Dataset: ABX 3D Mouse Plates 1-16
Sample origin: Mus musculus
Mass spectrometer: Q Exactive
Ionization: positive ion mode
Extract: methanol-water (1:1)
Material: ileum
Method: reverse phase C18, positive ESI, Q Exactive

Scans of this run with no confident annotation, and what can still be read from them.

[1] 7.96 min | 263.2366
67.055:538[C5H7+] 81.070:781[C6H9+] 93.070:216[C7H9+] 95.086:825[C7H11+] 109.101:563[C8H13+] 121.101:299[C9H13+] 123.117:215[C9H15+] 133.101:225[C10H13+] 245.226:443[C18H29+ (H2O lost)] 263.237:999[precursor]
Assignment: The ion is C18H31O+. Estimated probability 1.00.

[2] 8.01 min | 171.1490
55.055:74[C4H7+] 72.045:689[C3H6NO+ (C6H13N lost)] 83.086:156[C6H11+ (C3H8N2O lost)] 89.071:856[C3H9N2O+ (C6H10 lost)] 92.049:49[C6H6N+ (C3H13NO lost)] 93.057:22 148.977:23 149.012:58 167.022:21 171.149:999[precursor]
Assignment: Ion C9H19N2O+, likely [M+H]+ of C9H18N2O; structure open. Estimated probability 0.89.
Structure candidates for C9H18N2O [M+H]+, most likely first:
  3-Cyclohexyl-1,1-dimethylurea, CN(C)C(=O)NC1CCCCC1 28%
  not listed 72%

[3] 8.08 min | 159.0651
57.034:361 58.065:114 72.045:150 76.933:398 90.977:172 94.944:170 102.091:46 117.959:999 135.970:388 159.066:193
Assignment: Best ion formula, uncertain: C7H11O4+. A better scan would help confirm this.

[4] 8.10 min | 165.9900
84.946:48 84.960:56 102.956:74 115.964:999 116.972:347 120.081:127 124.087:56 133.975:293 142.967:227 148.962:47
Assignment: Likely inorganic or metal-containing ion. Estimated probability 0.80.

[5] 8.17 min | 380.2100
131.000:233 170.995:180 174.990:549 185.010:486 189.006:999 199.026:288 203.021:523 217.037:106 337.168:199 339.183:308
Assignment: Likely metal adduct ion. Estimated probability 0.57.

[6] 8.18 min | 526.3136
60.045:70[C2H6NO+] 81.070:68[C6H9+] 88.039:540[C3H6NO2+] 89.060:121[C4H9O2+] 106.050:258[C3H8NO3+] 133.086:70[C6H13O3+] 155.010:329[C3H8O5P+] 184.073:80[C5H15NO4P+] 341.305:999[C21H41O3+] 354.301:76[C21H40NO3+]
Assignment: Tentatively the lipid LPS 18:0 (C24H48NO9P, [M+H]+). Estimated probability 0.90.

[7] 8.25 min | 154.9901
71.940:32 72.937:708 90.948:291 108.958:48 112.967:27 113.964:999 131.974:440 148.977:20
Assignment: Likely inorganic or metal-containing ion. Estimated probability 0.80.

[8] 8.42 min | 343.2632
95.085:91[C7H11+] 105.070:94[C8H9+] 119.086:124[C9H11+] 121.101:101[C9H13+] 133.101:140[C10H13+] 147.117:120[C11H15+] 163.150:110 173.133:102[C13H17+] 293.227:94[C22H29+ (CH6O2 lost)] 343.262:999[precursor]
Assignment: Tentatively the lipid FA 22:5;O methyl ester (C23H36O3, [M+H-H2O]+). Estimated probability 0.57.

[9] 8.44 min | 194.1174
58.066:223[C3H8N+] 107.049:17 135.044:716[C8H7O2+ (C3H9N lost)] 136.047:14 194.117:999[precursor]
Assignment: [M]+ of C11H16NO2; best candidate, uncertain: (4-carboxyphenyl)methyl-trimethylazanium, C[N+](C)(C)Cc1ccc(C(=O)O)cc1. Estimated probability 0.58.
Structure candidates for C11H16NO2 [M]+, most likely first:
  (4-carboxyphenyl)methyl-trimethylazanium, C[N+](C)(C)Cc1ccc(C(=O)O)cc1 58%
  (3-carboxyphenyl)methyl-trimethylazanium, C[N+](C)(C)Cc1cccc(C(=O)O)c1 6%
  not listed 36%

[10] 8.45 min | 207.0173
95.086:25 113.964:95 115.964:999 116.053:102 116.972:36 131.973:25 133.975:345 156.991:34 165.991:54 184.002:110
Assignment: Likely inorganic or metal-containing ion. Estimated probability 0.80.

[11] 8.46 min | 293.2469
67.055:716[C5H7+] 69.070:142[C5H9+] 81.070:999[C6H9+] 95.085:943[C7H11+] 107.086:127[C8H11+] 109.101:646[C8H13+] 123.117:393[C9H15+] 137.132:189[C10H17+] 173.132:110 293.249:311[precursor]
Assignment: Tentatively the lipid FA 18:3 methyl ester (C19H32O2, [M+H]+). Estimated probability 0.59.

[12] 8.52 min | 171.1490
55.055:56[C4H7+] 72.045:622[C3H6NO+ (C6H13N lost)] 83.086:194[C6H11+ (C3H8N2O lost)] 89.071:999[C3H9N2O+ (C6H10 lost)] 92.049:69[C6H6N+ (C3H13NO lost)] 93.057:50 171.149:961[precursor]
Assignment: Ion C9H19N2O+, likely [M+H]+ of C9H18N2O; structure open. Estimated probability 0.90.
Structure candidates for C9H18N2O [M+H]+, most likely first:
  3-Cyclohexyl-1,1-dimethylurea, CN(C)C(=O)NC1CCCCC1 28%
  not listed 72%

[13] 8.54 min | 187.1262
83.086:214[C6H11+] 88.021:999[C3H6NS+ (C6H13N lost)] 113.000:92 113.963:77 116.963:118 134.974:66 146.060:109 163.987:81 164.985:760 187.126:438[precursor]
Assignment: [M+H]+ of C9H18N2S; best candidate, uncertain: 3-cyclohexyl-1,1-dimethylthiourea, CN(C)C(=S)NC1CCCCC1. Estimated probability 0.53.
Structure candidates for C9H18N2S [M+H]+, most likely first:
  3-cyclohexyl-1,1-dimethylthiourea, CN(C)C(=S)NC1CCCCC1 53%
  not listed 47%

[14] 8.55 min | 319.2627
67.054:236[C5H7+] 81.070:275[C6H9+] 93.070:377[C7H9+] 95.086:290[C7H11+] 107.086:248[C8H11+] 121.101:515[C9H13+] 135.117:289[C10H15+] 245.226:260[C18H29+ (C3H6O2 lost)] 269.226:229[C20H29+ (CH6O2 lost)] 319.263:999[precursor]
Assignment: Tentatively the lipid FA 20:3;O methyl ester (C21H36O3, [M+H-H2O]+). Estimated probability 0.74.

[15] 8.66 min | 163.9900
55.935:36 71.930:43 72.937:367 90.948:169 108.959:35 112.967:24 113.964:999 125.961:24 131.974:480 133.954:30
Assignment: Likely inorganic or metal-containing ion. Estimated probability 0.80.

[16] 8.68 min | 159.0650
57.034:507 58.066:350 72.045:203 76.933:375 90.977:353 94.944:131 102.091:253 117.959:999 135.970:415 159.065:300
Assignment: Best ion formula, uncertain: C7H11O4+. The call may need more than this one scan.

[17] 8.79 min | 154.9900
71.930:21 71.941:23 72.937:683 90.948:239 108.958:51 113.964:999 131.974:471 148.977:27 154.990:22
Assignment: Likely inorganic or metal-containing ion. Estimated probability 0.80.

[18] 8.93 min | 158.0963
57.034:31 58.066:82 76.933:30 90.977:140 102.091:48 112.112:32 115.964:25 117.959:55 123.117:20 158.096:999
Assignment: Likely inorganic or metal-containing ion. A better scan would help confirm this. Estimated probability 0.78.

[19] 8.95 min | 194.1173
58.066:199[C3H8N+] 107.049:21 130.966:23 135.044:645[C8H7O2+ (C3H9N lost)] 148.977:42 149.060:21 194.117:999[precursor]
Assignment: [M]+ of C11H16NO2; best candidate, uncertain: (4-carboxyphenyl)methyl-trimethylazanium, C[N+](C)(C)Cc1ccc(C(=O)O)cc1. Estimated probability 0.57.
Structure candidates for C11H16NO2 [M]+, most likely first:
  (4-carboxyphenyl)methyl-trimethylazanium, C[N+](C)(C)Cc1ccc(C(=O)O)cc1 57%
  (3-carboxyphenyl)methyl-trimethylazanium, C[N+](C)(C)Cc1cccc(C(=O)O)c1 6%
  not listed 37%

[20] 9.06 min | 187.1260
55.055:44[C4H7+] 56.050:41[C3H6N+] 74.096:53[C4H12N+] 83.086:180[C6H11+ (piece *C1CCCCC1)] 84.007:38 88.022:999[C3H6NS+ (C6H13N lost)] 146.060:95 164.984:180 187.126:320[precursor]
Assignment: [M+H]+ of C9H18N2S, probably 3-cyclohexyl-1,1-dimethylthiourea, CN(C)C(=S)NC1CCCCC1. Estimated probability 0.76.
Structure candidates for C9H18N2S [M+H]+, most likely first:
  3-cyclohexyl-1,1-dimethylthiourea, CN(C)C(=S)NC1CCCCC1 76%
  not listed 24%

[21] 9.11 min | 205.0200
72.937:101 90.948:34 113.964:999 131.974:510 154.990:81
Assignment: Likely inorganic or metal-containing ion. Estimated probability 0.80.

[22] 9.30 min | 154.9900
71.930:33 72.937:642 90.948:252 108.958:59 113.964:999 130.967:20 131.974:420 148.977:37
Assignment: Likely inorganic or metal-containing ion. Estimated probability 0.80.

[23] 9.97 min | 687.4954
67.054:67[C5H7+] 81.070:65[C6H9+] 93.070:55[C7H9+] 95.086:78[C7H11+] 337.273:237[C21H37O3+] 351.229:378[C22H32NaO2+] 352.229:52 359.255:48[C21H36NaO3+] 407.255:69[C25H36NaO3+] 687.495:999[precursor]
Assignment: Best ion formula, uncertain: C43H68NaO5+.

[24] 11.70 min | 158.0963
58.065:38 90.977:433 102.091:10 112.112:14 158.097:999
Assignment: Best ion formula, uncertain: C11H12N+. Possibly formed in the source.

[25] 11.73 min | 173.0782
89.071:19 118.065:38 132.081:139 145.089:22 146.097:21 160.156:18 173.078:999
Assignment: Likely inorganic or metal-containing ion. A better scan would help confirm this. Estimated probability 0.78.

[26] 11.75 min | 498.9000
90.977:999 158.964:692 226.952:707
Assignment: Reads as salt cluster ion (C7H3O10F6Na6+). Estimated probability 0.96.

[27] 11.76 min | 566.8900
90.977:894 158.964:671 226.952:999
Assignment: Likely inorganic or metal-containing ion. Estimated probability 0.80.

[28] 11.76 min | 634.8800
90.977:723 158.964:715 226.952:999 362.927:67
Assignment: Likely inorganic or metal-containing ion. Estimated probability 0.80.

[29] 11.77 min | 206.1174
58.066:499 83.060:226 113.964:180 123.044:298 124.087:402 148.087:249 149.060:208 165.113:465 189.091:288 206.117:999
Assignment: The ion is C12H16NO2+. A better scan would help confirm this.

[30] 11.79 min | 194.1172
58.066:200[C3H8N+] 107.049:38[C7H7O+ (C4H9NO lost)] 135.044:725[C8H7O2+ (C3H9N lost)] 135.091:28 135.117:68[C10H15+ (CHNO2 lost)] 136.047:23 136.087:17 152.143:46 194.117:999[precursor]
Assignment: [M]+ of C11H16NO2; best candidate, uncertain: (4-carboxyphenyl)methyl-trimethylazanium, C[N+](C)(C)Cc1ccc(C(=O)O)cc1. Estimated probability 0.57.
Structure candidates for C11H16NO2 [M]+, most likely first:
  (4-carboxyphenyl)methyl-trimethylazanium, C[N+](C)(C)Cc1ccc(C(=O)O)cc1 57%
  (3-carboxyphenyl)methyl-trimethylazanium, C[N+](C)(C)Cc1cccc(C(=O)O)c1 6%
  not listed 37%

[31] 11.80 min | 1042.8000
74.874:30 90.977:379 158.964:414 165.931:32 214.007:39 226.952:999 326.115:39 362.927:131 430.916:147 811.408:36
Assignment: Reads as salt cluster ion (C15H11O26F6Na14+). Estimated probability 0.90.

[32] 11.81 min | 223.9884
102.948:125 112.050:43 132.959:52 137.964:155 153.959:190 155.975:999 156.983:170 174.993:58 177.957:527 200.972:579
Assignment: Likely inorganic or metal-containing ion. Estimated probability 0.80.

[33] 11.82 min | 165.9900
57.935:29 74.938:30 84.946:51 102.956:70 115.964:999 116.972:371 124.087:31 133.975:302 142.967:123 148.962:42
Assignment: Likely inorganic or metal-containing ion. Estimated probability 0.80.

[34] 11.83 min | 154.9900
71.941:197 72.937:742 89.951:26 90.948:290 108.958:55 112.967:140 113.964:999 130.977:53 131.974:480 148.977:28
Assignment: Likely inorganic or metal-containing ion. Estimated probability 0.80.
